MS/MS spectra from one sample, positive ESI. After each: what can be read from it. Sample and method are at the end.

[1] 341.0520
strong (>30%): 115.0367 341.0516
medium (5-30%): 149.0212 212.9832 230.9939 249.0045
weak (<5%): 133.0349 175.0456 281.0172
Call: Likely O=S(=O)(O)CC1OC(OCC(O)CO)C(O)C(O)C1O or a close isomer (C9H18O10S, [M+Na]+). Likely class: Glycerolipids. Eluted at 5.3 min.
Chance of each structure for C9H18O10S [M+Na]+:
- O=S(=O)(O)CC1OC(OCC(O)CO)C(O)C(O)C1O: 71%
- O=S(=O)(O)CC1OC(OC(CO)CO)C(O)C(O)C1O: 13%
- none of these: 16%

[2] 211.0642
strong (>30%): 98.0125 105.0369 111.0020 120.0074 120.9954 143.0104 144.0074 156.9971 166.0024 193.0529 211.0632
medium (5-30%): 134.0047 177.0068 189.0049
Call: The ion is C7H15O5S+. This scan alone may not settle the call. Eluted at 5.7 min.

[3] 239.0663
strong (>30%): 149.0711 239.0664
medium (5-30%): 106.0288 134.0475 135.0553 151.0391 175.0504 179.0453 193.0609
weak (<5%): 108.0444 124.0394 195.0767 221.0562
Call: Likely 2-(pyridine-3-carbonylamino)butanedioic acid, O=C(O)CC(NC(=O)c1cccnc1)C(=O)O (C10H10N2O5, [M+H]+). Likely class: Carboxylic acids and derivatives. Eluted at 5.4 min.
Chance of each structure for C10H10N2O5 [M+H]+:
- 2-(pyridine-3-carbonylamino)butanedioic acid, O=C(O)CC(NC(=O)c1cccnc1)C(=O)O: 71%
- none of these: 29%

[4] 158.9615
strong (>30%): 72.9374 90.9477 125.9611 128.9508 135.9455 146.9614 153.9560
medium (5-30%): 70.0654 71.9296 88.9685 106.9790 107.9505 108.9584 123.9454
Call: Likely inorganic or metal-containing ion. Eluted at 5.4 min.

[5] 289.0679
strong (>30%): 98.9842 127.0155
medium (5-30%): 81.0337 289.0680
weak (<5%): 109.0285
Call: Ion C8H18O9P+, likely [M+H]+ of C8H17O9P; structure open. Eluted at 5.2 min.
Chance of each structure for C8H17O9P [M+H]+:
- ethyl (2,3,4,5,6-pentahydroxycyclohexyl) hydrogen phosphate, CCOP(=O)(O)OC1C(O)C(O)C(O)C(O)C1O: 46%
- none of these: 54%

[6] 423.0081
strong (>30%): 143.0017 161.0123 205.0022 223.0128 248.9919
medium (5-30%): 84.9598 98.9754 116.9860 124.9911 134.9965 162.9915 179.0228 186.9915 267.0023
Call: Likely metal adduct ion. Eluted at 5.5 min.

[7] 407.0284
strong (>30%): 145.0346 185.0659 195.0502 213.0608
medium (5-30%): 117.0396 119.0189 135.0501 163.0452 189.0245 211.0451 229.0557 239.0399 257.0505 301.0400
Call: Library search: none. No confident formula. Eluted at 5.8 min.

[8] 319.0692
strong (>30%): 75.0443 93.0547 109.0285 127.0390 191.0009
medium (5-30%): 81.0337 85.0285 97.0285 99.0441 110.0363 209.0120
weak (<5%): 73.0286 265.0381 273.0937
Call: [M+H]+ of C9H18O10S; a weak lead is O=S(=O)(O)CC1OC(OCC(O)CO)C(O)C(O)C1O or something close to it. Likely class: Glycerolipids. Eluted at 5.2 min.
Chance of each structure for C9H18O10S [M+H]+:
- O=S(=O)(O)CC1OC(OCC(O)CO)C(O)C(O)C1O: 53%
- O=S(=O)(O)CC1OC(OC(CO)CO)C(O)C(O)C1O: 14%
- none of these: 33%

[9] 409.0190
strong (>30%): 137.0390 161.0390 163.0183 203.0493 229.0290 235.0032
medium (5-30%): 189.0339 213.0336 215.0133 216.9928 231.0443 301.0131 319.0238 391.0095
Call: Likely metal adduct ion. Eluted at 5.5 min.

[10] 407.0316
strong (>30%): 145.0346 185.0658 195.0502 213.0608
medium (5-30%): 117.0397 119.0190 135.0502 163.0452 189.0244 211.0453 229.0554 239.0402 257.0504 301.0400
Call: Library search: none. Candidate ion formulas, none certain: C18H10F3N2O4S+, score 0.85. Top candidate: [M+H]+ of C18H9F3N2O4S. Eluted at 5.7 min.

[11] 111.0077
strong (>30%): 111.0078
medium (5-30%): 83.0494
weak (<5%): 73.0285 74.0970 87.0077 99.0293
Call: The ion is C5H3O3+. Possibly formed in the source. Eluted at 5.5 min.

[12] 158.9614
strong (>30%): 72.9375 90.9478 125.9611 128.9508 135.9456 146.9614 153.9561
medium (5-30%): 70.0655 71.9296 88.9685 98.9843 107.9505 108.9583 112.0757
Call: Likely inorganic or metal-containing ion. Eluted at 5.2 min.

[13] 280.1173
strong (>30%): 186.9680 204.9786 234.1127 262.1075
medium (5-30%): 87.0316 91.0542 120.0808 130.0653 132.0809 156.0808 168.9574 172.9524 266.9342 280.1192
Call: Tentative composition C14H18NO5+. Much of the strong signal is not assigned to this ion. Eluted at 5.4 min.

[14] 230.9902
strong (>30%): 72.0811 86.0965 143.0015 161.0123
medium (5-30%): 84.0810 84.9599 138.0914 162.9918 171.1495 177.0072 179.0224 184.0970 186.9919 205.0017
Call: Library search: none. No confident formula. Eluted at 5.6 min.

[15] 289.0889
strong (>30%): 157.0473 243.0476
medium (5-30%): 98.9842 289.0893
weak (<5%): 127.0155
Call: Ion C10H18NaO8+, likely [M+Na]+ of C10H18O8; structure open. Likely class: Organooxygen compounds. Eluted at 5.5 min.

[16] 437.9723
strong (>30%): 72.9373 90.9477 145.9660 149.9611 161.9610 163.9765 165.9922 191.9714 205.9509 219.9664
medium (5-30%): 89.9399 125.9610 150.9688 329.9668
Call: Likely inorganic or metal-containing ion. Eluted at 5.6 min.

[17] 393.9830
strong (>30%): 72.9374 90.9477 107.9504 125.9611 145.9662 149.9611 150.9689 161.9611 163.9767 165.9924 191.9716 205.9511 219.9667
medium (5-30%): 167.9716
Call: Likely inorganic or metal-containing ion. Eluted at 5.5 min.

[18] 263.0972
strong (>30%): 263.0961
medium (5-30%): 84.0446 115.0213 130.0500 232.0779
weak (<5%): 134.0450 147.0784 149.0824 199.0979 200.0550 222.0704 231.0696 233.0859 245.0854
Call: Tentative composition C12H15N4OS+. This scan alone may not settle the call. Eluted at 5.2 min.

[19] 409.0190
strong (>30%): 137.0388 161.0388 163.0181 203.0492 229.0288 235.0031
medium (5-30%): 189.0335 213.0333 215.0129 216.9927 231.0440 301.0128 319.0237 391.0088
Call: Likely metal adduct ion. Eluted at 5.8 min.

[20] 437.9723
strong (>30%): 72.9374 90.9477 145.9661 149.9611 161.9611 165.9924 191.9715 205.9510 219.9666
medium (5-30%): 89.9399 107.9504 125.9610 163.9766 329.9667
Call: Likely inorganic or metal-containing ion. Eluted at 5.8 min.

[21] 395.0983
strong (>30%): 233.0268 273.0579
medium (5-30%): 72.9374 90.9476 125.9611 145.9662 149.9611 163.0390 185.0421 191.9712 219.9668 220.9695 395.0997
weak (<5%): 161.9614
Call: Tentative composition C13H24NaO10S+. This scan alone may not settle the call. Eluted at 5.6 min.

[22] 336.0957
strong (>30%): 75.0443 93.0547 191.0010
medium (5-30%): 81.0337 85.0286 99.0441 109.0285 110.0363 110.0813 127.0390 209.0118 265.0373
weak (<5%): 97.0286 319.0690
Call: [M+NH4]+ of C9H18O10S; a weak lead is O=S(=O)(O)CC1OC(OCC(O)CO)C(O)C(O)C1O or something close to it. Likely class: Glycerolipids. Eluted at 5.2 min.
Chance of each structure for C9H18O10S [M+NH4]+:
- O=S(=O)(O)CC1OC(OCC(O)CO)C(O)C(O)C1O: 68%
- O=S(=O)(O)CC1OC(OC(CO)CO)C(O)C(O)C1O: 9%
- none of these: 23%

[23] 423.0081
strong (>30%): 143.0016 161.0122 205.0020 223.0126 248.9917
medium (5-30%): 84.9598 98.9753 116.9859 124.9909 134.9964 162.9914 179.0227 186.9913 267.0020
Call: Likely metal adduct ion. Eluted at 5.8 min.

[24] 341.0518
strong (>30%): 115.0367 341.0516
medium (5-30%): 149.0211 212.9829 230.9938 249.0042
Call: Likely O=S(=O)(O)CC1OC(OCC(O)CO)C(O)C(O)C1O or a close isomer (C9H18O10S, [M+Na]+). Likely class: Glycerolipids. Eluted at 5.2 min.
Chance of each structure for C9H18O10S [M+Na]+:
- O=S(=O)(O)CC1OC(OCC(O)CO)C(O)C(O)C1O: 71%
- O=S(=O)(O)CC1OC(OC(CO)CO)C(O)C(O)C1O: 13%
- none of these: 16%

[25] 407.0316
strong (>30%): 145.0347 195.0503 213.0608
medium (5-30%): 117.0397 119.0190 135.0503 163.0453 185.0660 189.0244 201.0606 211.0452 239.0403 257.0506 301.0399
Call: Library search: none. No confident formula. Eluted at 5.5 min.

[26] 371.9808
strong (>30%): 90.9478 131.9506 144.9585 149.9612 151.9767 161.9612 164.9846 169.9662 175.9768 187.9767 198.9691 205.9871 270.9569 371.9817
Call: Likely inorganic or metal-containing ion. Eluted at 5.2 min.

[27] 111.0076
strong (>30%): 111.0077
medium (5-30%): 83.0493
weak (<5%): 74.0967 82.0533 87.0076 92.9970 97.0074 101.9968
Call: The ion is C5H3O3+. Possibly formed in the source. Eluted at 5.8 min.

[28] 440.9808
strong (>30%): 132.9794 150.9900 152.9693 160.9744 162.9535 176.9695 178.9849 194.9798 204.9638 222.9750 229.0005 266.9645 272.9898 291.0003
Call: Likely inorganic or metal-containing ion. Eluted at 5.5 min.

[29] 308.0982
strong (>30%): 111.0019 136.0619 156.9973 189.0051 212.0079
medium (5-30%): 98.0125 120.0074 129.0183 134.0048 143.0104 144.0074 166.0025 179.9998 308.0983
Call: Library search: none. No confident formula. Low-mass fragments fit 136.0619 C5H6N5+, 129.0183 C5H5O4+. Commonly read as 136.0619 (protonated adenine), though other structures fit. Eluted at 5.5 min.

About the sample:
Organism or sample type: Solanum lycopersicum
Acquired on: Q Exactive
Sample: material: Leaves; extract: methanol-water (1:1); method: Scherzo column, positive ESI, Q Exactive
Study: Tomato Endophyte Positive Mode
